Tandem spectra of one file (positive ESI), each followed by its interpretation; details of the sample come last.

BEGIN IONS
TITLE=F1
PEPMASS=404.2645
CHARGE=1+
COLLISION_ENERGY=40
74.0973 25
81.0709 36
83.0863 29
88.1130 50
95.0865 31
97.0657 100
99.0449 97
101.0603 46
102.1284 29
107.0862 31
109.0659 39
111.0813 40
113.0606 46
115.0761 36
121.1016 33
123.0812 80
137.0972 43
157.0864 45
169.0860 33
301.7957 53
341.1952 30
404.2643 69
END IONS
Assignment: Formula candidates: C20H38NO7+ (score 0.83, explains 81%). Under C20H38NO7+: peaks explained: 157.0864 C8H13O3+, 137.0972 C9H13O+, 123.0812 C8H11O+, 121.1016 C9H13+, 115.0761 C6H11O2+, 113.0606 C6H9O2+, 111.0813 C7H11O+, 109.0659 C7H9O+, 107.0862 C8H11+, 101.0603 C5H9O2+, 99.0449 C5H7O2+, 97.0657 C6H9O+, 95.0865 C7H11+, 83.0863 C6H11+, 81.0709 C6H9+. It comes off at 33 s.

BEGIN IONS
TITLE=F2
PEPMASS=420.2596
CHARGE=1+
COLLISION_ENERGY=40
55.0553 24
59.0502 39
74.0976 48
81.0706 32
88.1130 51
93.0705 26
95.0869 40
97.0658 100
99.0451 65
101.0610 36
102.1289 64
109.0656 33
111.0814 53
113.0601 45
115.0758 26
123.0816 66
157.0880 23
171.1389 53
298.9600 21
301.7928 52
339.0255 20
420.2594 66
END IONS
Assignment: Formula candidates: C20H38NO8+ (score 0.66, explains 64%). Under C20H38NO8+: fragments: 171.1389 C10H19O2+, 123.0816 C8H11O+, 115.0758 C6H11O2+, 113.0601 C6H9O2+, 111.0814 C7H11O+, 109.0656 C7H9O+, 101.0610 C5H9O2+, 99.0451 C5H7O2+, 97.0658 C6H9O+, 95.0869 C7H11+, 93.0705 C7H9+, 81.0706 C6H9+, 59.0502 C3H7O+, 55.0553 C4H7+. It comes off at 33 s.

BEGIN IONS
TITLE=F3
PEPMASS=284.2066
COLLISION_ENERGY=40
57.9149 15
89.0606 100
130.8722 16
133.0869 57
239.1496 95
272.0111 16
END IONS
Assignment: Tentatively 3,6,9,12,15-Pentaoxaheptadecan-1-ol, CCOCCOCCOCCOCCOCCO (C12H26O6, [M+NH4]+). Class: Organooxygen compounds. The spectrum may be mixed. It comes off at 25 s.
Peak assignments: 89.0606: C4H9O2+; 133.0869: C6H13O3+; 239.1496: C10H23O6+ loss of C2H7N
Candidates for C12H26O6 [M+NH4]+, with the chance of each: 3,6,9,12,15-Pentaoxaheptadecan-1-ol, CCOCCOCCOCCOCCOCCO: 53%; other: 47%

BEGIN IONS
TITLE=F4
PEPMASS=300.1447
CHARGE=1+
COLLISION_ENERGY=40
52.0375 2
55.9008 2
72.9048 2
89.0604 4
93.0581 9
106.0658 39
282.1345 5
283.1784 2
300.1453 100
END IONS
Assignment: Formula candidates: C14H22NO6+ (score 0.79, explains 58%). If right, neutral C14H21NO6, [M+H]+. Under C14H22NO6+: assigned ions: 106.0658 C7H8N+, 89.0604 C4H9O2+. It comes off at 38 s.

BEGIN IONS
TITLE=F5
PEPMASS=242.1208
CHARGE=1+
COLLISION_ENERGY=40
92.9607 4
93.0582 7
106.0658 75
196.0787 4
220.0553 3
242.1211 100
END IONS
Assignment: C12H20NO2S+; most likely C12H19NO2S as [M+H]+. No structure assigned. Class: Benzene and substituted derivatives. This scan alone may not settle the call. It comes off at 22 s.
Peak assignments: 106.0658: C7H8N+; 242.1211: C12H20NO2S+ (precursor)

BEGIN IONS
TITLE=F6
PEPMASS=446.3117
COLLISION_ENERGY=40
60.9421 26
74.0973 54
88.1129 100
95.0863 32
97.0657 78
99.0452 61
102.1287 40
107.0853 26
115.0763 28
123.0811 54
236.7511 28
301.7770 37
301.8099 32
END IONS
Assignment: Best ion formula, uncertain: C23H44NO7+. This scan alone may not settle the call. The spectrum may be mixed. It comes off at 38 s.
Peak assignments: 74.0973: C4H12N+; 88.1129: C5H14N+; 95.0863: C7H11+; 97.0657: C6H9O+; 99.0452: C5H7O2+; 102.1287: C6H16N+; 107.0853: C8H11+; 115.0763: C6H11O2+; 123.0811: C8H11O+

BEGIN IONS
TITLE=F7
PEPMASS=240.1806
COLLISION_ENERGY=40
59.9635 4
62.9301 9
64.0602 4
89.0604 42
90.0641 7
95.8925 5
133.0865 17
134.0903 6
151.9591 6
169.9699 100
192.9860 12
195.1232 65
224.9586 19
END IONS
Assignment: Ion formula C10H26NO5+; adduct and structure open. This scan alone may not settle the call. Much of the strong signal is not assigned to this ion. It comes off at 24 s.

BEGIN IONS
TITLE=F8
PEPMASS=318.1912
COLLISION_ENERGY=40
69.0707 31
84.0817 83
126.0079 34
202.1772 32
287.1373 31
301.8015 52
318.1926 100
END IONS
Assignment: Ion formula C15H28NO6+; adduct and structure open. Another ion of the same compound would help confirm this. It comes off at 27 s.

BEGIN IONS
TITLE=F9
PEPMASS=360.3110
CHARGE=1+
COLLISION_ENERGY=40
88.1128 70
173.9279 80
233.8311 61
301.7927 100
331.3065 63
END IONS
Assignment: Best ion formula, uncertain: C20H42NO4+. Much of the strong signal is not assigned to this ion. It comes off at 23 s.

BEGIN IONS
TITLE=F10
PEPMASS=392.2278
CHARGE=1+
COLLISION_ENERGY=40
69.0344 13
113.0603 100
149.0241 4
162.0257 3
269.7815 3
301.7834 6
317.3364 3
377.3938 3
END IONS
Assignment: Tentatively C=C(C)C(=O)OCCOCCOCCOCCOCCOC(=O)C(=C)C or a related isomer (C18H30O8, [M+NH4]+). It comes off at 26 s.
Peak assignments: 69.0344: C4H5O+; 113.0603: C6H9O2+; 149.0241: C8H5O3+
Candidates for C18H30O8 [M+NH4]+, with the chance of each: C=C(C)C(=O)OCCOCCOCCOCCOCCOC(=O)C(=C)C: 37%; other: 63%

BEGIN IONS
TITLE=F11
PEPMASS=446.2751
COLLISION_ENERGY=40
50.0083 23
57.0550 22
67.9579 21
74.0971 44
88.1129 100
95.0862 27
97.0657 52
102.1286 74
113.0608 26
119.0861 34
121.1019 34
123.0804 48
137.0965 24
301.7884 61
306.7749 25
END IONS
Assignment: Best ion formula, uncertain: C22H40NO8+. This scan alone may not settle the call. The spectrum may be mixed. It comes off at 37 s.
Peak assignments: 95.0862: C7H11+; 97.0657: C6H9O+; 113.0608: C6H9O2+; 119.0861: C9H11+; 121.1019: C9H13+; 123.0804: C8H11O+; 137.0965: C9H13O+

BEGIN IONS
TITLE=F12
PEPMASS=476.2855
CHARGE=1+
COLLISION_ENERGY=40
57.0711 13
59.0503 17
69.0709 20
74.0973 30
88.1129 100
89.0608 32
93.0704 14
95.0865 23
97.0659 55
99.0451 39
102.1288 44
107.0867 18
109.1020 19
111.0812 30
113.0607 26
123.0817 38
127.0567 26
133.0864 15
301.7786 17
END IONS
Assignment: Formula candidates: C23H42NO9+ (score 0.88, explains 79%). Under C23H42NO9+: peaks explained: 133.0864 C6H13O3+, 123.0817 C8H11O+, 113.0607 C6H9O2+, 111.0812 C7H11O+, 109.1020 C8H13+, 107.0867 C8H11+, 99.0451 C5H7O2+, 97.0659 C6H9O+, 95.0865 C7H11+, 93.0704 C7H9+, 89.0608 C4H9O2+, 69.0709 C5H9+, 59.0503 C3H7O+, 57.0711 C4H9+. The spectrum may be mixed. It comes off at 36 s.

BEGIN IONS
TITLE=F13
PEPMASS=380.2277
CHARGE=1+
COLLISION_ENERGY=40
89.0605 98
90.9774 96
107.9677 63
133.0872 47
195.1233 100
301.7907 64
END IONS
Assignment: Best ion formula, uncertain: C17H34NO8+. Another ion of the same compound would help confirm this. The spectrum may be mixed. It comes off at 25 s.
Peak assignments: 89.0605: C4H9O2+; 133.0872: C6H13O3+; 195.1233: C8H19O5+

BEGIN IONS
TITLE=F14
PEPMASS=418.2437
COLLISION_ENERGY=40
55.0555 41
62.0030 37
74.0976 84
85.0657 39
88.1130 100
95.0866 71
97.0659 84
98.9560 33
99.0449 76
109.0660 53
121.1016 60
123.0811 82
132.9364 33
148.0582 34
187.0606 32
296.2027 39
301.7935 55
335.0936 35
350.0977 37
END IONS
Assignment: Ion formula C20H36NO8+; adduct and structure open. This scan alone may not settle the call. The spectrum may be mixed. It comes off at 34 s.
Peak assignments: 55.0555: C4H7+; 85.0657: C5H9O+; 95.0866: C7H11+; 97.0659: C6H9O+; 99.0449: C5H7O2+; 109.0660: C7H9O+; 121.1016: C9H13+; 123.0811: C8H11O+; 187.0606: C8H11O5+

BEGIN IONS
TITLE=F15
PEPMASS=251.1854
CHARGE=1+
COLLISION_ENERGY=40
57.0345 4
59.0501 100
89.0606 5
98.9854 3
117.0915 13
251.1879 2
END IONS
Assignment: Tentatively Tetrapropylene glycol, CC(O)COC(C)COC(C)COC(C)CO (C12H26O5, [M+H]+). Class: Organooxygen compounds. It comes off at 32 s.
Peak assignments: 57.0345: C3H5O+; 59.0501: C3H7O+; 89.0606: C4H9O2+; 117.0915: C6H13O2+; 251.1879: C12H27O5+ (precursor)
Candidates for C12H26O5 [M+H]+, with the chance of each: Tetrapropylene glycol, CC(O)COC(C)COC(C)COC(C)CO: 53%; CC(O)COCC(C)OC(C)COCC(C)O: 7%; 1-[2-[2-(2-hydroxypropoxy)propoxy]propoxy]propan-2-ol, CC(O)COCC(C)OCC(C)OCC(C)O: 6%; 3-[3-[3-(3-hydroxypropoxy)propoxy]propoxy]propan-1-ol, OCCCOCCCOCCCOCCCO: 4%; other: 30%

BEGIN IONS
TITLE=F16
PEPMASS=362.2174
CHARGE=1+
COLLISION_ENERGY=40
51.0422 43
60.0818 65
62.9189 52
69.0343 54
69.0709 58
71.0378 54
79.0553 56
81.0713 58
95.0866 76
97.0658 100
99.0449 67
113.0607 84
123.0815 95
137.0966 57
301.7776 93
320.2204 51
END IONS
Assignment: Best ion formula, uncertain: C17H32NO7+. It comes off at 32 s.
Peak assignments: 69.0343: C4H5O+; 69.0709: C5H9+; 79.0553: C6H7+; 81.0713: C6H9+; 95.0866: C7H11+; 97.0658: C6H9O+; 99.0449: C5H7O2+; 113.0607: C6H9O2+; 123.0815: C8H11O+; 137.0966: C9H13O+

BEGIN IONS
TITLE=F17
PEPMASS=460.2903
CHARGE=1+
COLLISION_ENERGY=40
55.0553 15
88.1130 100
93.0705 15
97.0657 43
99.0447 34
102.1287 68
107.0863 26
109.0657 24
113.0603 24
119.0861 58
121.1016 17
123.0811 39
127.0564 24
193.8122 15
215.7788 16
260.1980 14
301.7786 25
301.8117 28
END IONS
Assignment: Formula candidates: C23H42NO8+ (score 0.85, explains 69%). Under C23H42NO8+: fragment formulas: 123.0811 C8H11O+, 121.1016 C9H13+, 119.0861 C9H11+, 113.0603 C6H9O2+, 109.0657 C7H9O+, 107.0863 C8H11+, 99.0447 C5H7O2+, 97.0657 C6H9O+, 93.0705 C7H9+, 55.0553 C4H7+. It comes off at 36 s.

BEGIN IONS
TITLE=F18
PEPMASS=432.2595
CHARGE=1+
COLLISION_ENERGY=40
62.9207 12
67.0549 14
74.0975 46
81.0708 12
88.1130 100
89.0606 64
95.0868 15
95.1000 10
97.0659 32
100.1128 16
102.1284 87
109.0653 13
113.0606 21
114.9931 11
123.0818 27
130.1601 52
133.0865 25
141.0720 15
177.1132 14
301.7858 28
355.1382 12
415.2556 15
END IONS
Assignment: Best ion formula, uncertain: C21H38NO8+. This spectrum alone may not be enough to confirm it. The spectrum may be mixed. It comes off at 30 s.
Peak assignments: 67.0549: C5H7+; 81.0708: C6H9+; 89.0606: C4H9O2+; 95.0868: C7H11+; 97.0659: C6H9O+; 109.0653: C7H9O+; 113.0606: C6H9O2+; 123.0818: C8H11O+; 133.0865: C6H13O3+; 177.1132: C8H17O4+

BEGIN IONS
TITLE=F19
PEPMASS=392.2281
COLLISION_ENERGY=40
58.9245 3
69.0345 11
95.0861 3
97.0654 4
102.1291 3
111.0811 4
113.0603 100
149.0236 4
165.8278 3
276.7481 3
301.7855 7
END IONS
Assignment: Tentatively C=C(C)C(=O)OCCOCCOCCOCCOCCOC(=O)C(=C)C or a related isomer (C18H30O8, [M+NH4]+). The spectrum may be mixed. It comes off at 39 s.
Peak assignments: 69.0345: C4H5O+; 113.0603: C6H9O2+
Candidates for C18H30O8 [M+NH4]+, with the chance of each: C=C(C)C(=O)OCCOCCOCCOCCOCCOC(=O)C(=C)C: 37%; other: 63%

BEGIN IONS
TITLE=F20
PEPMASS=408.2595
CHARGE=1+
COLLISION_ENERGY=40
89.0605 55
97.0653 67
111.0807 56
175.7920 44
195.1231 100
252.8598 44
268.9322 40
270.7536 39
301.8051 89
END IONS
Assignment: Best ion formula, uncertain: C19H38NO8+. Another ion of the same compound would help confirm this. It comes off at 37 s.
Peak assignments: 89.0605: C4H9O2+; 97.0653: C6H9O+; 111.0807: C7H11O+; 195.1231: C8H19O5+

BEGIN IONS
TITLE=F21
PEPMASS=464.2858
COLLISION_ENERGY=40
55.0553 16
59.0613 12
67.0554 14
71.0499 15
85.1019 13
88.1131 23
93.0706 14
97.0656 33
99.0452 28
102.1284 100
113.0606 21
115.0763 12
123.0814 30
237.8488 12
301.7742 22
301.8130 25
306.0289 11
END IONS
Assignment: Best ion formula, uncertain: C22H42NO9+. Another ion of the same compound would help confirm this. It comes off at 35 s.
Peak assignments: 55.0553: C4H7+; 67.0554: C5H7+; 71.0499: C4H7O+; 85.1019: C6H13+; 88.1131: C5H14N+; 93.0706: C7H9+; 97.0656: C6H9O+; 99.0452: C5H7O2+; 102.1284: C6H16N+; 113.0606: C6H9O2+; 115.0763: C6H11O2+; 123.0814: C8H11O+

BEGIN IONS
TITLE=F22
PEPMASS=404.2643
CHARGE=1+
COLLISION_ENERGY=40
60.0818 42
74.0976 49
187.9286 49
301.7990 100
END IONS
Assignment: Ion formula C20H38NO7+; adduct and structure open. This scan alone may not settle the call. Much of the strong signal is not assigned to this ion. The spectrum may be mixed. It comes off at 40 s.

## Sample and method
Mass spectrometer: Thermo Q Exactive HF hybrid Orbitrap
Run type: blank
Data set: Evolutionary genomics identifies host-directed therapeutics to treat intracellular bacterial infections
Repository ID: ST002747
